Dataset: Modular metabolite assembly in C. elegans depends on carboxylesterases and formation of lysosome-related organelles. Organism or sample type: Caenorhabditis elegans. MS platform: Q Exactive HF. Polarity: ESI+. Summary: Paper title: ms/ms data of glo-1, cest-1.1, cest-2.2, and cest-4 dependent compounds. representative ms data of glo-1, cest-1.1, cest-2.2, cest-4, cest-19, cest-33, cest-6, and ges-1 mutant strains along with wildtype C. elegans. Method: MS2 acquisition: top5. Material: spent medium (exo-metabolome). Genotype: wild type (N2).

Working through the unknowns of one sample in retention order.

{"id": "F1", "precursor_charge": "1+", "retention_time_s": 201, "pepmass": 254.1858, "peaks": [[70.066,4,"C4H8N+"],[72.081,10,"C4H10N+"],[84.081,3,"C5H10N+"],[86.097,20,"C5H12N+"],[89.028,2],[92.037,3,"C5H4N2+•"],[111.092,4,"C6H11N2+"],[114.092,14,"C6H12NO+"],[117.094,3],[137.071,3,"C7H9N2O+"],[141.102,4,"C7H13N2O+"],[155.118,3,"C8H15N2O+ (C5H9NO lost)"],[165.102,4,"C9H13N2O+ (C4H11NO lost)"],[169.083,2],[169.097,8,"C8H13N2O2+ (C5H11N lost)"],[169.133,14,"C9H17N2O+ (C4H7NO lost)"],[183.112,14],[194.129,9,"C10H16N3O+ (C3H8O lost)"],[195.113,16,"C10H15N2O2+ (C3H9N lost)"],[236.140,4],[236.211,3],[254.187,100,"C13H24N3O2+ (precursor)"]]}
Result: Tentative composition C13H24N3O2+. Confidence 0.51.

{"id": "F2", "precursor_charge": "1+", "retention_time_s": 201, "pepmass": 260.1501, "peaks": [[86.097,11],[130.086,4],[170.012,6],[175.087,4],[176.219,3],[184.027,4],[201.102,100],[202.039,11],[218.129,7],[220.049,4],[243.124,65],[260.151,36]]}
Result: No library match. Formula: undetermined. Mass differences fit NH3 to 243.124. Small ions: 86.097 C5H12N+.

{"id": "F3", "precursor_charge": "1+", "retention_time_s": 202, "pepmass": 251.1024, "peaks": [[60.045,19,"C2H6NO+"],[84.961,5],[86.097,22],[87.056,17,"C3H7N2O+"],[91.876,6],[98.985,50],[107.049,80,"C7H7O+"],[136.076,100,"C8H10NO+"],[145.061,29,"C5H9N2O3+"],[176.071,8,"C10H10NO2+ (C2H5NO2 lost)"],[178.087,25,"C10H12NO2+ (C2H3NO2 lost)"],[205.097,10,"C11H13N2O2+ (CH2O2 lost)"],[223.108,57,"C11H15N2O3+ (CO lost)"],[251.102,75,"C12H15N2O4+ (precursor)"]]}
Result: Ion C12H15N2O4+, likely [M+H]+ of C12H14N2O4; structure open. Class: Carboxylic acids and derivatives. Confidence 0.85.
Possible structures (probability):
- 0.37 Cyclo-(D-seryl-tyrosyl), O=C1NC(Cc2ccc(O)cc2)C(=O)NC1CO as [M+H]+
- 0.05 Ser-Tyr, NC(CO)C(=O)NC(Cc1ccc(O)cc1)C(=O)O as [M+H-H2O]+
- 0.58 not listed

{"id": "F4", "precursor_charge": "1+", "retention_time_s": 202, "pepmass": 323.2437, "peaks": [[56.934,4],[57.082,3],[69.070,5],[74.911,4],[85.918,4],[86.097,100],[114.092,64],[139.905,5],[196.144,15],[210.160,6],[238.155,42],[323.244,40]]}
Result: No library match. Formula: undetermined. Small ions: 114.092 C6H12NO+, 86.097 C5H12N+.

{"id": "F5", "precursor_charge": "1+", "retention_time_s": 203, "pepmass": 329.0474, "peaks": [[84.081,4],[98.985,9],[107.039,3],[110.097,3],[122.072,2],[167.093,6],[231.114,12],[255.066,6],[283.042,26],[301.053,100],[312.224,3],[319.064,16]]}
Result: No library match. Formula: undetermined. Mass differences fit CO to 301.053.

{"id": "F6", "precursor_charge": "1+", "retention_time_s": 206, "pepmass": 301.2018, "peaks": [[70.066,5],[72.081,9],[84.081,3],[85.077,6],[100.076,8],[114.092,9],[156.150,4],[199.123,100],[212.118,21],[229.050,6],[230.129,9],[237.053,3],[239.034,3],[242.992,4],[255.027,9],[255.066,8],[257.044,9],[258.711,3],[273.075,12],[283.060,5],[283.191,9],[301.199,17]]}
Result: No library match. Ranked ion formulas (unconfirmed): C17H25N4O+ (score 0.21, explains 50%). Small ions: 114.092 C6H12NO+, 100.076 C5H10NO+, 85.077 C4H9N2+, 72.081 C4H10N+, 70.066 C4H8N+.

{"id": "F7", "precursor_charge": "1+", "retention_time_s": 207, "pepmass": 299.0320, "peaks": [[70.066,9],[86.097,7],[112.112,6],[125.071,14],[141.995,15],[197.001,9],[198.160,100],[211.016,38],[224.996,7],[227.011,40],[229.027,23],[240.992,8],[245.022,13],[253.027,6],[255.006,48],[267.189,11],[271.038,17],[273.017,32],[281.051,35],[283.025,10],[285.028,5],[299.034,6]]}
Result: Likely iron adduct ion: FeC10H15N2O5+. Confidence 0.85.

{"id": "F8", "precursor_charge": "1+", "retention_time_s": 209, "pepmass": 174.1123, "peaks": [[58.066,38,"C3H8N+"],[72.082,8,"C4H10N+"],[84.081,9,"C5H10N+ (C3H6O3 lost)"],[96.081,11,"C6H10N+ (C2H6O3 lost)"],[98.061,5,"C5H8NO+ (C3H8O2 lost)"],[113.060,7,"C6H9O2+ (C2H7NO lost)"],[114.092,25,"C6H12NO+ (C2H4O2 lost)"],[116.071,17,"C5H10NO2+ (C3H6O lost)"],[128.070,6,"C6H10NO2+ (C2H6O lost)"],[130.039,8],[138.091,7,"C8H12NO+ (2 H2O lost)"],[144.102,10,"C7H14NO2+ (CH2O lost)"],[153.102,17],[156.102,13,"C8H14NO2+ (H2O lost)"],[174.113,100,"C8H16NO3+ (precursor)"]]}
Result: Ion C8H16NO3+, likely [M+H]+ of C8H15NO3; structure open. Confidence 0.70.

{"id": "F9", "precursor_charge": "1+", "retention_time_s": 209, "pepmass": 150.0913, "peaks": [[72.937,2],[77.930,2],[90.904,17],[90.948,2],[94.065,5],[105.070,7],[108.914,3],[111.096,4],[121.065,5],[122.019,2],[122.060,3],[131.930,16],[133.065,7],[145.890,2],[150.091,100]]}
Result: Tentative composition C9H12NO+.

{"id": "F10", "precursor_charge": "1+", "retention_time_s": 210, "pepmass": 215.1389, "peaks": [[54.982,3],[83.926,3],[84.081,4,"C5H10N+"],[87.038,3],[99.092,22,"C5H11N2+"],[113.964,4],[139.087,6,"C7H11N2O+ (C3H8O2 lost)"],[140.892,3],[141.961,3],[143.118,9,"C7H15N2O+ (C3H4O2 lost)"],[153.102,21,"C8H13N2O+ (C2H6O2 lost)"],[165.102,10,"C9H13N2O+ (CH6O2 lost)"],[167.118,17,"C9H15N2O+ (CH4O2 lost)"],[183.113,31,"C9H15N2O2+ (CH4O lost)"],[197.037,8],[197.093,4],[197.128,43,"C10H17N2O2+ (H2O lost)"],[215.139,100,"C10H19N2O3+ (precursor)"]]}
Result: Ion C10H19N2O3+, likely [M+H]+ of C10H18N2O3; structure open. Confidence 0.84.

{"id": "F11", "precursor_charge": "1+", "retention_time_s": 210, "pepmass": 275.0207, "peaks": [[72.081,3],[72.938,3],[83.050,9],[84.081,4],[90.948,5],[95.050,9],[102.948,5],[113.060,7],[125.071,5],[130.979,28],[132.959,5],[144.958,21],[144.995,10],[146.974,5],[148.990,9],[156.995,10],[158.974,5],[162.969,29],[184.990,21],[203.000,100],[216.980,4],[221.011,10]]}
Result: Likely iron adduct ion: FeC9H15O6+. Confidence 0.75.

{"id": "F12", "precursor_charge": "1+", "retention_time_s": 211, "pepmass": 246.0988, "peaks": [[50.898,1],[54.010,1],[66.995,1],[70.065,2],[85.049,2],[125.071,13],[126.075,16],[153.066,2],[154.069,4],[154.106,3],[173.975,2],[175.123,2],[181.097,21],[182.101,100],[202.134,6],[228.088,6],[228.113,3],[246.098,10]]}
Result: Tentative composition C10H17N2O3S+. What was isolated is the M+1 isotope of that ion.

{"id": "F13", "precursor_charge": "1+", "retention_time_s": 213, "pepmass": 125.0234, "peaks": [[50.016,2],[51.024,7,"C4H3+ (C2H2O3 lost)"],[53.039,4,"C4H5+ (C2O3 lost)"],[55.019,2],[55.055,2],[55.935,2],[69.034,24,"C4H5O+ (C2O2 lost)"],[69.071,3],[70.066,3],[79.018,100,"C5H3O+ (CH2O2 lost)"],[79.055,3],[80.050,2],[81.034,2],[83.050,3],[83.930,4],[97.029,58,"C5H5O2+ (CO lost)"],[97.077,2],[101.941,2],[107.086,3],[108.081,2],[119.951,3],[125.023,69,"C6H5O3+ (precursor)"]]}
Result: Ion C6H5O3+, likely [M+H]+ of C6H4O3; structure open. Confidence 0.73.
Possible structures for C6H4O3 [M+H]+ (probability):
- 0.12 2,5-Furandicarboxaldehyde, O=Cc1ccc(C=O)o1
- 0.04 6-oxopyran-3-carbaldehyde, O=Cc1ccc(=O)oc1
- 0.04 2-(5-oxofuran-2-ylidene)acetaldehyde, O=CC=C1C=CC(=O)O1
- 0.03 7,8-dioxabicyclo[4.2.0]octa-1,3,5-trien-2-ol, Oc1cccc2ooc12
- 0.77 not listed

{"id": "F14", "precursor_charge": "1+", "retention_time_s": 214, "pepmass": 203.0912, "peaks": [[55.055,9,"C4H7+"],[72.938,10],[73.029,30,"C3H5O2+"],[83.050,100,"C5H7O+"],[85.065,17,"C5H9O+"],[86.097,6],[87.040,4],[90.948,12],[91.039,4,"C3H7O3+"],[95.049,14,"C6H7O+"],[102.948,10],[113.060,88,"C6H9O2+ (C3H6O3 lost)"],[130.979,38],[132.958,7],[146.974,6],[148.990,14],[159.092,13]]}
Result: Tentative composition C9H15O5+. Confidence 0.84.

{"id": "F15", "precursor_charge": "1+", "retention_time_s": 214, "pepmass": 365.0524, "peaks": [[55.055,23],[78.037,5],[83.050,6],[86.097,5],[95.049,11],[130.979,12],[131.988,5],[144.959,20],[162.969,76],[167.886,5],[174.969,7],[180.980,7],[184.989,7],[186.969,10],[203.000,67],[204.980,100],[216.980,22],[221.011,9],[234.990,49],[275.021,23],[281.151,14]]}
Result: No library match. Formula: undetermined. Mass differences fit C6H10O5 to 203.000. Small ions: 95.049 C6H7O+, 86.097 C5H12N+.

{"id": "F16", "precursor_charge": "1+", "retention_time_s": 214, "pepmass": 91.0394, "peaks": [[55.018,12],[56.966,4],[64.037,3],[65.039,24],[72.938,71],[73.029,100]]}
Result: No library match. Formula: undetermined. Mass differences fit H2O to 73.029, 2 H2O to 55.018. Small ions: 73.029 C3H5O2+.

{"id": "F17", "retention_time_s": 214, "pepmass": 211.1076, "peaks": [[70.066,3],[72.081,2],[84.081,2],[112.076,1],[126.092,2],[127.087,3],[134.060,8,"C8H8NO+ (C2H7NO2 lost)"],[140.071,9,"C7H10NO2+ (C3H5NO lost)"],[151.086,3],[152.071,100,"C8H10NO2+ (C2H5NO lost)"],[165.102,5,"C9H13N2O+ (CH2O2 lost)"],[167.118,5,"C9H15N2O+ (CO2 lost)"],[169.097,3],[183.149,2],[193.097,6,"C10H13N2O2+ (H2O lost)"],[211.108,50,"C10H15N2O3+ (precursor)"]]}
Result: Tentatively CC(=O)NCc1c(CO)cnc(C)c1O (C10H14N2O3, [M+H]+). Class: Pyridines and derivatives. Confidence 0.62.
Possible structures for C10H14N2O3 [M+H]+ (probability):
- 0.62 CC(=O)NCc1c(CO)cnc(C)c1O
- 0.04 CC(=O)NCc1c(C)cc(C)n(O)c1=O
- 0.04 CC(=O)OCc1cnc(C)c(O)c1CN
- 0.30 not listed

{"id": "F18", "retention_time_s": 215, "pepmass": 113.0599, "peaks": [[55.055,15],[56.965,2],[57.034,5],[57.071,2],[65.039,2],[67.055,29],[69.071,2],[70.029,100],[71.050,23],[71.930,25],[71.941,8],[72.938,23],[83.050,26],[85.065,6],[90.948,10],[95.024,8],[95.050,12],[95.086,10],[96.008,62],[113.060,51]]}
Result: Tentative composition C6H9O2+. Possibly formed in the source.

{"id": "F19", "precursor_charge": "1+", "retention_time_s": 218, "pepmass": 221.0919, "peaks": [[82.030,1],[84.960,2],[86.097,1],[107.049,100,"C7H7O+"],[115.050,20,"C4H7N2O2+"],[121.076,4],[128.026,1],[136.076,32,"C8H10NO+ (C3H3NO2 lost)"],[147.044,4,"C9H7O2+ (C2H6N2O lost)"],[148.076,4],[159.092,7,"C10H11N2+ (CH2O3 lost)"],[164.071,2],[176.071,1],[193.097,9,"C10H13N2O2+ (CO lost)"],[203.082,4],[221.093,9,"C11H13N2O3+ (precursor)"]]}
Result: Likely O=C1CNC(=O)C(Cc2ccc(O)cc2)N1 or a close isomer (C11H12N2O3, [M+H]+). Class: Carboxylic acids and derivatives. Confidence 0.70.
Possible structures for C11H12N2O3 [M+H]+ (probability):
- 0.70 O=C1CNC(=O)C(Cc2ccc(O)cc2)N1
- 0.03 5-[(4-hydroxyphenyl)methyl]-1,3-diazinane-2,4-dione, O=C1NCC(Cc2ccc(O)cc2)C(=O)N1
- 0.27 not listed

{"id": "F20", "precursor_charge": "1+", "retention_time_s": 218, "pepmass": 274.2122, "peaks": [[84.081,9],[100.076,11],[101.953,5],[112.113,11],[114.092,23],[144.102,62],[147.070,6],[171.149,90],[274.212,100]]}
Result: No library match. Formula: undetermined. Small ions: 144.102 C7H14NO2+, 114.092 C6H12NO+, 112.113 C7H14N+, 100.076 C5H10NO+, 84.081 C5H10N+.

{"id": "F21", "precursor_charge": "1+", "retention_time_s": 221, "pepmass": 317.2179, "peaks": [[54.013,3],[100.076,100,"C5H10NO+"],[114.092,3],[171.150,4],[240.170,5],[241.297,4],[257.197,29,"C12H25N4O2+ (C2H4O2 lost)"],[267.181,18],[268.165,30,"C13H22N3O3+ (CH7NO lost)"],[272.197,9,"C13H26N3O3+ (CH3NO lost)"],[285.192,79,"C13H25N4O3+ (CH4O lost)"]]}
Result: Tentative composition C14H29N4O4+. Confidence 0.54.

{"id": "F22", "precursor_charge": "1+", "retention_time_s": 221, "pepmass": 192.1228, "peaks": [[59.050,2],[62.061,100,"C2H8NO+"],[64.043,2],[69.071,4],[70.029,2],[72.081,3],[73.922,2],[84.082,3],[85.065,7,"C5H9O+"],[86.097,3],[88.040,25,"C3H6NO2+"],[95.050,4,"C6H7O+ (C2H11NO3 lost)"],[103.076,5,"C5H11O2+ (C3H7NO2 lost)"],[138.091,2],[156.102,10,"C8H14NO2+ (2 H2O lost)"],[164.071,2],[174.112,25,"C8H16NO3+ (H2O lost)"],[181.023,2],[192.124,37,"C8H18NO4+ (precursor)"]]}
Result: Tentatively 2,4-dihydroxy-N-(2-hydroxyethyl)-3,3-dimethylbutanamide, CC(C)(CO)C(O)C(=O)NCCO (C8H17NO4, [M+H]+). Class: Organonitrogen compounds. Confidence 0.56.
Possible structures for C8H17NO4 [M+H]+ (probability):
- 0.56 2,4-dihydroxy-N-(2-hydroxyethyl)-3,3-dimethylbutanamide, CC(C)(CO)C(O)C(=O)NCCO
- 0.44 not listed
